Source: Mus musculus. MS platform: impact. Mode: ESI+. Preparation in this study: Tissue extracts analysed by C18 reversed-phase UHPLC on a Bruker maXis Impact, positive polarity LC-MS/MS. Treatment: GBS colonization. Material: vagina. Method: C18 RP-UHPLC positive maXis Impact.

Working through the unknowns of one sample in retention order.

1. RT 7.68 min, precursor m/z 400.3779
MODERATE (10-50%): 312.2978, 400.3790 [C24H50NO3+ precursor]. MAJOR (>50%): 311.2941 [C20H39O2+].
What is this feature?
Tentative composition C24H50NO3+. Confidence 0.86.
Ranked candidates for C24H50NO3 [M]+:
- 2-hydroxyethyl-dimethyl-(2-octadecanoyloxyethyl)azanium, CCCCCCCCCCCCCCCCCC(=O)OCC[N+](C)(C)CCO, p=0.45
- none of these, p=0.55

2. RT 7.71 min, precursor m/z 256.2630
MINOR (<10%): 74.0618, 88.0770, 116.1077 [C6H14NO+], 130.1227 [C7H16NO+], 144.1369, 158.1569. MODERATE (10-50%): 102.0916 [C5H12NO+]. MAJOR (>50%): 256.2626 [C16H34NO+ precursor].
Which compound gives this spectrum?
Likely formula C16H33NO ([M+H]+, ion C16H34NO+). A better scan would help confirm this. Confidence 0.84.
Ranked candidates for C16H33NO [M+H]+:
- Palmitamide, CCCCCCCCCCCCCCCC(N)=O, p=0.25
- none of these, p=0.75

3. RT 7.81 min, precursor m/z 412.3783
MODERATE (10-50%): 312.2971, 412.3785 [C25H50NO3+ precursor]. MAJOR (>50%): 311.2942 [C20H39O2+].
Identity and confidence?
Tentative composition C25H50NO3+. Confidence 0.74.
Ranked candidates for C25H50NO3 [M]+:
- 2-(4-methylmorpholin-4-ium-4-yl)ethyl octadecanoate, CCCCCCCCCCCCCCCCCC(=O)OCC[N+]1(C)CCOCC1, p=0.24
- none of these, p=0.76

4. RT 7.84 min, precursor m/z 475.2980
MINOR (<10%): 175.0143, 184.0730, 307.0684, 311.2944. MODERATE (10-50%): 252.0492, 308.1118, 364.1755, 419.2367. MAJOR (>50%): 251.0451, 307.1089 [C16H20O4P+], 363.1714 [C20H28O4P+].
What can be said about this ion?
Likely formula C28H43O4P ([M+H]+, ion C28H44O4P+). Class: Organic phosphoric acids and derivatives. Confidence 0.90.
Ranked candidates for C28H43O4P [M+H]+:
- bis(2,4-ditert-butylphenyl) hydrogen phosphate, CC(C)(C)c1ccc(OP(=O)(O)Oc2ccc(C(C)(C)C)cc2C(C)(C)C)c(C(C)(C)C)c1, p=0.30
- bis(2,6-ditert-butylphenyl) hydrogen phosphate, CC(C)(C)c1cccc(C(C)(C)C)c1OP(=O)(O)Oc1c(C(C)(C)C)cccc1C(C)(C)C, p=0.07
- CC(C)(C)CC(C)(C)c1ccc(OP(=O)(O)Oc2ccc(C(C)(C)CC(C)(C)C)cc2)cc1, p=0.04
- bis(3,5-ditert-butylphenyl) hydrogen phosphate, CC(C)(C)c1cc(OP(=O)(O)Oc2cc(C(C)(C)C)cc(C(C)(C)C)c2)cc(C(C)(C)C)c1, p=0.03
- none of these, p=0.56

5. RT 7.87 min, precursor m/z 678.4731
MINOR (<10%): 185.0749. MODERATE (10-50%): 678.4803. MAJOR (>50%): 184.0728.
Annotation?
Likely formula C35H68NO9P ([M+H]+, ion C35H69NO9P+). Class: Glycerophospholipids. Confidence 0.79.

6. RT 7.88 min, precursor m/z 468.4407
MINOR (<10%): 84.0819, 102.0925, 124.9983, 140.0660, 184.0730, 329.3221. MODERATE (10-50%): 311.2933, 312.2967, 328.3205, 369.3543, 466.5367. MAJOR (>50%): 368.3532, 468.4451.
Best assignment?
Formula candidates: C29H58NO3+ 0.76. If right, neutral C29H57NO3, [M+H]+. If C29H58NO3+: fragments: 368.3532 C23H46NO2+, 328.3205 C20H42NO2+, 311.2933 C20H39O2+.

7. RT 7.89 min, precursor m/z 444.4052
MODERATE (10-50%): 312.2976, 444.4044 [C26H54NO4+ precursor]. MAJOR (>50%): 311.2942 [C20H39O2+].
Which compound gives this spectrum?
Tentative composition C26H54NO4+. Confidence 0.68.
Ranked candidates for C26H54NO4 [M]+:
- CCCCCCCCCCCCCCCCCC(=O)OCC[N+](C)(C)CCOCCO (in silico), p=0.11
- none of these, p=0.89

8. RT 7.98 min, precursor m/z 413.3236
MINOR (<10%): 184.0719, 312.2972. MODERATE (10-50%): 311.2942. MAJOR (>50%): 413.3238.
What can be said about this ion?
Unknown.

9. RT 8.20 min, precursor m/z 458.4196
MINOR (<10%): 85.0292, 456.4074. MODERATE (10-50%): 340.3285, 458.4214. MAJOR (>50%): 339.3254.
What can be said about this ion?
Formula candidates: C27H56NO4+ 0.51. If C27H56NO4+: fragments: 339.3254 C22H43O2+, 85.0292 C4H5O2+.

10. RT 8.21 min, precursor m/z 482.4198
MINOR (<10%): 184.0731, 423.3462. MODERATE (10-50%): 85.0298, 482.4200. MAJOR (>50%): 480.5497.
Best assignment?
Ion formula C29H56NO4+; adduct and structure open. A better scan would help confirm this. Some main peaks are unassigned, so the spectrum may be mixed.

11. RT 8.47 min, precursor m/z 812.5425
MINOR (<10%): 86.0971 [C5H12N+], 146.9814 [C2H5NaO4P+], 631.4825. MODERATE (10-50%): 630.4796, 754.4717, 755.4758. MAJOR (>50%): 184.0727, 629.4765, 753.4689 [C39H71NaO10P+], 812.5426 [C42H80NNaO10P+ precursor].
Best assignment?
A weak lead: PC 34:2;O2, C42H80NO10P, [M+Na]+. Confidence 0.62.

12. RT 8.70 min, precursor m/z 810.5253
MINOR (<10%): 185.0753, 628.4632. MODERATE (10-50%): 627.4604, 751.4526 [C41H68O10P+], 810.5267 [C44H77NO10P+ precursor]. MAJOR (>50%): 184.0728.
What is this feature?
Likely formula C44H76NO10P ([M+H]+, ion C44H77NO10P+). Class: Glycerophospholipids. A better scan would help confirm this. Confidence 0.81.
Ranked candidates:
- CCCCCCCCCCCCCCCC(=O)OCC(COP(=O)([O-])OCC[N+](C)(C)C)OC(=O)CCCC=CCC1C=CC(=O)C1=CC1OC1CCCCC as [M+H]+, p=0.03
- CCCCCC=CC=CC(=O)CCCCCCCC(=O)OC(COC(=O)CCCCCCCCc1oc(CCC)c(C)c1C)COP(=O)(O)OCC[N+](C)(C)C as [M+H]+, p=0.03
- CCC=CCC(O)C=CC=CCCCCCCCC(=O)OC(COC(=O)CCCCCCCCc1oc(CCC)c(C)c1C)COP(=O)(O)OCC[N+](C)(C)C as [M+H]+, p=0.03
- CCC=CCC(O)C=CC=CCCCCCCCC(=O)OCC(COP(=O)(O)OCC[N+](C)(C)C)OC(=O)CCCCCCCCc1oc(CCC)c(C)c1C as [M+H]+, p=0.03
- none of these, p=0.88

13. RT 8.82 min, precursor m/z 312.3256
MINOR (<10%): 184.8857. MODERATE (10-50%): 88.0766 [C4H10NO+]. MAJOR (>50%): 312.3257 [C20H42NO+ precursor].
What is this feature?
Ion formula C20H42NO+; adduct and structure open. A better scan would help confirm this. Confidence 0.97.

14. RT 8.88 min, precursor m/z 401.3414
MINOR (<10%): 81.0709 [C6H9+], 107.0871, 109.1008 [C8H13+], 121.1011 [C9H13+], 123.1163 [C9H15+], 133.1017 [C10H13+], 135.1159 [C10H15+], 145.1002 [C11H13+], 147.1173 [C11H15+], 149.0964 [C10H13O+], 149.1322 [C11H17+], 157.1000, 159.1165 [C12H15+], 163.1115 [C11H15O+], 173.1318 [C13H17+], 177.1278 [C12H17O+], 211.1474 [C16H19+], 215.1432 [C15H19O+], 219.2092, 229.1581 [C16H21O+], 253.1934, 271.2045 [C19H27O+], 365.3224, 384.3324. MODERATE (10-50%): 95.0856 [C7H11+], 175.1109 [C12H15O+], 383.3309 [C27H43O+]. MAJOR (>50%): 401.3413 [C27H45O2+ precursor].
What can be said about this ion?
Ion formula C27H45O2+; adduct and structure open. A better scan would help confirm this. Confidence 0.98.
Ranked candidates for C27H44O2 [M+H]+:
- 7-Oxocholesterol, CC(C)CCCC(C)C1CCC2C3C(=O)C=C4CC(O)CCC4(C)C3CCC12C, p=0.25
- alfacalcidol, C=C1C(=CC=C2CCCC3(C)C2CCC3C(C)CCCC(C)C)CC(O)CC1O, p=0.16
- Calcidiol, C=C1CCC(O)CC1=CC=C1CCCC2(C)C1CCC2C(C)CCCC(C)(C)O, p=0.09
- none of these, p=0.50

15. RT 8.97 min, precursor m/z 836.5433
MINOR (<10%): 185.0757, 654.4792, 657.5080, 778.4734, 779.4780, 781.4977 [C41H75NaO10P+]. MODERATE (10-50%): 653.4744, 777.4695 [C41H71NaO10P+], 836.5435 [C44H80NNaO10P+ precursor]. MAJOR (>50%): 184.0729.
Best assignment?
Tentative composition C44H80NNaO10P+. This ion alone may not settle the call. Confidence 0.65.

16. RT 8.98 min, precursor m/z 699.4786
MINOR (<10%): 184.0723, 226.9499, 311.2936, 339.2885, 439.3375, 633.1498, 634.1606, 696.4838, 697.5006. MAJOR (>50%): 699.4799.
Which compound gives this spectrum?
Tentative composition C38H69NO8P+. The selected precursor is its M+1 isotope peak.

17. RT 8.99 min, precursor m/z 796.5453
MINOR (<10%): 185.0762, 611.4648, 780.5548, 794.5383, 795.0411. MODERATE (10-50%): 146.9810 [C2H5NaO4P+], 613.4803, 614.4849, 737.4740 [C39H71NaO9P+], 738.4773, 796.5478 [C42H80NNaO9P+ precursor]. MAJOR (>50%): 184.0726.
Identity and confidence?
Tentative composition C42H80NNaO9P+. Class: Glycerophospholipids. Confidence 0.64.

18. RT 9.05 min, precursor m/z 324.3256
MINOR (<10%): 307.3197. MODERATE (10-50%): 306.3168 [C21H40N+]. MAJOR (>50%): 324.3248 [C21H42NO+ precursor].
Identity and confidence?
Likely formula C21H41NO ([M+H]+, ion C21H42NO+). Confidence 0.76.

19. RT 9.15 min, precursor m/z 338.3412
MODERATE (10-50%): 69.0714, 81.0711, 85.1006 [C6H13+], 93.0710, 97.0652 [C6H9O+], 109.1010 [C8H13+], 111.0800 [C7H11O+], 111.1164 [C8H15+], 139.1108 [C9H15O+], 142.1230 [C8H16NO+], 153.1273 [C10H17O+], 156.1378 [C9H18NO+], 163.1483 [C12H19+], 170.1528, 303.3021. MAJOR (>50%): 83.0863 [C6H11+], 95.0858 [C7H11+], 97.1021 [C7H13+], 100.0756 [C5H10NO+], 107.0861 [C8H11+], 114.0918 [C6H12NO+], 121.1013 [C9H13+], 125.0968 [C8H13O+], 128.1065 [C7H14NO+], 135.1169 [C10H15+], 149.1319 [C11H17+], 321.3151 [C22H41O+], 338.3402 [C22H44NO+ precursor].
What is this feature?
Likely formula C22H43NO ([M+H]+, ion C22H44NO+). Confidence 0.97.
